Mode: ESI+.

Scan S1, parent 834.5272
large (50-100%) at m/z 236.029 [C5H12NNaO6P+].
medium (10-50%) at m/z 621.487, 599.500.
small (0-10%) at m/z 834.518 [precursor], 120.964, 218.019 [C5H10NNaO5P+], 237.033, 719.462, 575.493, 138.053 [C5H9NNaO2+], 720.457, 622.495, 600.499.
Result: Ion C44H78NNaO10P+, likely [M+Na]+ of C44H78NO10P; structure open. It comes off at 9.3 min.

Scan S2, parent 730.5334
large (50-100%) at m/z 589.515 [C38H69O4+], 590.513 [C37H68NO4+], 728.523, 184.078.
medium (10-50%) at m/z 183.066 [C9H11O4+], 618.389, 125.058 [C7H9O2+], 312.227 [C14H35NO4P+], 667.541, 109.100 [C8H13+], 591.510 [C34H72O5P+], 164.064, 728.464, 556.374 [C30H55NO6P+], 203.172, 554.399 [C31H57NO5P+], 337.288, 450.414, 503.524, 327.279, 455.296, 214.046 [C5H13NO6P+], 210.064, 257.108, 228.088 [C10H14NO5+], 424.334, 589.590, 182.085.
Result: Tentative composition C40H77NO8P+. It comes off at 9.3 min.

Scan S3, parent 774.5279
large (50-100%) at m/z 561.481.
medium (10-50%) at m/z 562.483, 184.070, 575.499, 109.101 [C8H13+], 563.485, 707.644, 263.219, 668.552, 263.244.
small (0-10%) at m/z 225.223, 774.533 [precursor], 214.049 [C12H8NO3+], 116.070 [C5H10NO2+], 590.517 [C37H68NO4+], 119.087, 137.130, 197.056 [C6H14O5P+], 284.142, 424.286 [C27H38NO3+], 512.313 [C27H47NO6P+], 579.367 [C29H56O9P+], 272.122, 576.507 [C33H71NO4P+], 603.487, 282.138, 622.467 [C36H64NO7+], 563.442.
Result: Likely the lipid PS 35:2 (C41H76NO10P, [M+H]+). It comes off at 9.4 min.

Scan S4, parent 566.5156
large (50-100%) at m/z 276.266 [C19H34N+].
medium (10-50%) at m/z 277.275, 108.082 [C7H10N+], 294.280 [C19H36NO+], 259.253, 272.256 [C16H34NO2+], 211.056, 338.308, 368.318 [C22H42NO3+], 121.104, 139.080, 247.235, 548.344.
small (0-10%) at m/z 95.084 [C7H11+], 135.113, 350.313, 111.117 [C8H15+], 233.229, 212.064, 139.040 [C7H7O3+], 194.982, 161.140, 278.287, 105.065, 292.062, 248.246, 548.502 [C35H66NO3+], 224.216.
Result: Tentative composition C35H68NO4+. It comes off at 9.5 min.

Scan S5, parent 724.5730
large (50-100%) at m/z 206.188 [C14H24N+].
medium (10-50%) at m/z 234.219, 544.506 [C36H66NO2+], 207.190, 545.511, 107.082, 546.520 [C36H68NO2+], 262.248, 290.131, 210.060 [C6H12NO7+].
small (0-10%) at m/z 398.361 [C24H48NO3+], 666.472, 97.094, 114.088, 116.070 [C5H10NO2+], 585.498, 224.196, 585.331, 226.171, 308.146, 365.275, 595.444, 251.047, 458.990, 160.139, 237.069, 139.122, 189.157.
Result: Tentative composition C42H78NO8+. It comes off at 9.3 min.

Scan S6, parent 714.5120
large (50-100%) at m/z 573.485 [C37H65O4+], 575.493.
medium (10-50%) at m/z 239.096, 574.483 [C36H64NO4+], 151.151, 109.096, 312.138, 335.218, 424.278, 237.219 [C16H29O+], 195.092, 307.273, 121.079, 198.116, 263.234, 337.285 [C18H42O3P+], 479.127, 576.532 [C37H70NO3+], 337.258, 121.102 [C9H13+], 163.142, 239.073, 404.209, 135.130, 245.235, 161.133 [C12H17+], 193.097, 307.298 [C21H39O+].
Result: Ion C39H73NO8P+, likely [M+H]+ of C39H72NO8P; structure open. Class: Glycerophospholipids. A better scan would help confirm this. It comes off at 9.3 min.

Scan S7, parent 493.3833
large (50-100%) at m/z 493.383 [precursor], 381.258 [C20H38NaO5+].
medium (10-50%) at m/z 382.252, 269.131.
small (0-10%) at m/z 318.793, 383.255, 319.790, 361.796, 381.815, 356.346, 270.135, 289.789, 363.783, 275.783, 408.764, 336.821, 185.099, 231.133, 382.301, 260.855, 271.804, 426.790, 316.800, 291.805, 266.137, 209.106, 473.457, 364.783.
Result: Ion C28H54NaO5+, likely [M+Na]+ of C28H54O5; structure open. A better scan would help confirm this. It comes off at 9.5 min.
Candidates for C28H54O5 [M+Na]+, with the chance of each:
  2-ethylhexyl 6-[6-(2-ethylhexoxy)-6-oxohexoxy]hexanoate, CCCCC(CC)COC(=O)CCCCCOCCCCCC(=O)OCC(CC)CCCC 17%
  something else 83%

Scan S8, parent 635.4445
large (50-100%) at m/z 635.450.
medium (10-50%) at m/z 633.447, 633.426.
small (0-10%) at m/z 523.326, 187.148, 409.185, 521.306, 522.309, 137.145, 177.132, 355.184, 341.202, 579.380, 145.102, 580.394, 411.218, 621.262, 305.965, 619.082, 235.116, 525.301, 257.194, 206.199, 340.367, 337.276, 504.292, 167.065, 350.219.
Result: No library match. Formula: undetermined. Mass differences fit C4H8 to 579.380. By mass alone: 145.102 C11H13+. It comes off at 9.2 min.

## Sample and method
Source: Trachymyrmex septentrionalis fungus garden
Mass spectrometer: maXis
Method: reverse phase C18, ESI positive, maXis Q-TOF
Extract: dichloromethane-methanol 2:1
Latitude and longitude as deposited: 33.08 N, 81.77 W
Material: fungus garden
Data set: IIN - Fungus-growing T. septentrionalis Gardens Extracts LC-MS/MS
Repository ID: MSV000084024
